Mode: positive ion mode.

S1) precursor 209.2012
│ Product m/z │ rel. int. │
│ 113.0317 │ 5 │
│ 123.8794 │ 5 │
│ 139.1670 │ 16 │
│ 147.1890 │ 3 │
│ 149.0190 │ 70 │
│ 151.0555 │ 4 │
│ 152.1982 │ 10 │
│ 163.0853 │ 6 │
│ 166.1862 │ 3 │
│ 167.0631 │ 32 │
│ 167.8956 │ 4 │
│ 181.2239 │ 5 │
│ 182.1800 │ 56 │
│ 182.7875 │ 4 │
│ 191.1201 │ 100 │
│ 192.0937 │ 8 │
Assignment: Ion formula C13H25N2+; adduct and structure open. A better scan would help confirm this. Some main peaks are unassigned, so the spectrum may be mixed. RT = 81.5 min

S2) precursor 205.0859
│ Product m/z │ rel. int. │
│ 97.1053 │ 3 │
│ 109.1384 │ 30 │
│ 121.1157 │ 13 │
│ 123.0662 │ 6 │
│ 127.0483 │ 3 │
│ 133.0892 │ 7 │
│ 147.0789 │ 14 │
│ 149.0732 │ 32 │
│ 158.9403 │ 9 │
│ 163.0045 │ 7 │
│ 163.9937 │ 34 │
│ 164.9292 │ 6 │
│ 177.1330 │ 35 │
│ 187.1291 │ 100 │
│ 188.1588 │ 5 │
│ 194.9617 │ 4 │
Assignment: Best ion formula, uncertain: C12H13O3+. A better scan would help confirm this. Some main peaks are unassigned, so the spectrum may be mixed. RT = 81.5 min

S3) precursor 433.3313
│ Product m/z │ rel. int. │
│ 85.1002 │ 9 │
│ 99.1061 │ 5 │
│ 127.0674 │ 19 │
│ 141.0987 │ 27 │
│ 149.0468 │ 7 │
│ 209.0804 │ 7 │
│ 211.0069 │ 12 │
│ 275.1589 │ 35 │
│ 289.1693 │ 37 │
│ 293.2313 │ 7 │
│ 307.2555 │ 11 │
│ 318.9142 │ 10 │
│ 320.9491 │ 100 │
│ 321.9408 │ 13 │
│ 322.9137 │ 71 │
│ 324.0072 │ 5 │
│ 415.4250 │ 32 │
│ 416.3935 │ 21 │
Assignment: Best ion formula, uncertain: C27H45O4+. Some main peaks are unassigned, so the spectrum may be mixed. RT = 81.5 min

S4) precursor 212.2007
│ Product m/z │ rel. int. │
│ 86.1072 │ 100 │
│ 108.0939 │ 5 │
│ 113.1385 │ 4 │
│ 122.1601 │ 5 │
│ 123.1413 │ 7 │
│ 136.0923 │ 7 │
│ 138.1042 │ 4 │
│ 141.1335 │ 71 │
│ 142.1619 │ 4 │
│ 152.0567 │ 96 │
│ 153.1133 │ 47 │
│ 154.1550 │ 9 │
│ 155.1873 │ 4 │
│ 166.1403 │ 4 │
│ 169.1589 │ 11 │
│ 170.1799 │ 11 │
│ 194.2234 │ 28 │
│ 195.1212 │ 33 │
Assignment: Best ion formula, uncertain: C13H26NO+. Some main peaks are unassigned, so the spectrum may be mixed. RT = 81.6 min

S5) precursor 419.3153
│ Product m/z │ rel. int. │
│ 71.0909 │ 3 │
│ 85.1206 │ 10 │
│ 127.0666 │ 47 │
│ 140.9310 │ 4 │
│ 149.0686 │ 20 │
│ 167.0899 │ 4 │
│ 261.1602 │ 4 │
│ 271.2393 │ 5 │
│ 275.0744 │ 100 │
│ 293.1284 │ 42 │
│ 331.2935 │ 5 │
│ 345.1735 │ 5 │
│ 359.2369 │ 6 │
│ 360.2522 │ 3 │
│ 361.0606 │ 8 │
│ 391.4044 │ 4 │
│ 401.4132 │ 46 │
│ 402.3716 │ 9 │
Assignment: Best ion formula, uncertain: C26H43O4+. A better scan would help confirm this. Some main peaks are unassigned, so the spectrum may be mixed. RT = 81.7 min

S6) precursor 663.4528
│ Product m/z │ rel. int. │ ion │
│ 439.2024 │ 12 │ C26H32O4P+ │
│ 495.2642 │ 100 │ C30H40O4P+ │
│ 551.3271 │ 78 │ C34H48O4P+ │
│ 607.3897 │ 25 │ C38H56O4P+ loss of C4H8 │
│ 663.4528 │ 2 │ precursor │
Assignment: Likely Tris(2,4-di-tert-butylphenyl)phosphate, CC(C)(C)c1ccc(OP(=O)(Oc2ccc(C(C)(C)C)cc2C(C)(C)C)Oc2ccc(C(C)(C)C)cc2C(C)(C)C)c(C(C)(C)C)c1 or a close isomer (C42H63O4P, [M+H]+). (p = 0.75). RT = 81.8 min.
Possible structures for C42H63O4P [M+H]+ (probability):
- Tris(2,4-di-tert-butylphenyl)phosphate, CC(C)(C)c1ccc(OP(=O)(Oc2ccc(C(C)(C)C)cc2C(C)(C)C)Oc2ccc(C(C)(C)C)cc2C(C)(C)C)c(C(C)(C)C)c1: 0.49
- tris(3,5-ditert-butylphenyl) phosphate, CC(C)(C)c1cc(OP(=O)(Oc2cc(C(C)(C)C)cc(C(C)(C)C)c2)Oc2cc(C(C)(C)C)cc(C(C)(C)C)c2)cc(C(C)(C)C)c1: 0.04
- none of these: 0.47

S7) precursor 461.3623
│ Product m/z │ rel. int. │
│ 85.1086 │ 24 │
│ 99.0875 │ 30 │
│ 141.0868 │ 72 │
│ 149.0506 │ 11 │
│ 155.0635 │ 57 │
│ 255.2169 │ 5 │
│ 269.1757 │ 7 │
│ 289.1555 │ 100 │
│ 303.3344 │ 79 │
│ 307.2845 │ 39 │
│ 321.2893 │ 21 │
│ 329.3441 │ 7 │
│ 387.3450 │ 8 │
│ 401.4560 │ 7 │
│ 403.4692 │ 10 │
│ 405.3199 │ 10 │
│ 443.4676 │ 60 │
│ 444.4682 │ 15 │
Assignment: Best ion formula, uncertain: C29H49O4+. A better scan would help confirm this. Some main peaks are unassigned, so the spectrum may be mixed. RT = 81.8 min

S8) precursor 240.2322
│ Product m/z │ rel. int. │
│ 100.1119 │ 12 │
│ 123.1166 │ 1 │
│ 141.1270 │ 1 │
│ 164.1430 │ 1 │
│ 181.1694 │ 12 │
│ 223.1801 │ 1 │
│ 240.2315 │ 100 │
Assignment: Best ion formula, uncertain: C15H30NO+. RT = 81.9 min

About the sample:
Organism or sample type: Homo sapiens
MS platform: LTQ Orbitrap Velos
Time: 12 h
Treatment: mock infection (control)
Method: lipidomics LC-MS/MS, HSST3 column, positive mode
Material: primary lung fibroblasts
Title: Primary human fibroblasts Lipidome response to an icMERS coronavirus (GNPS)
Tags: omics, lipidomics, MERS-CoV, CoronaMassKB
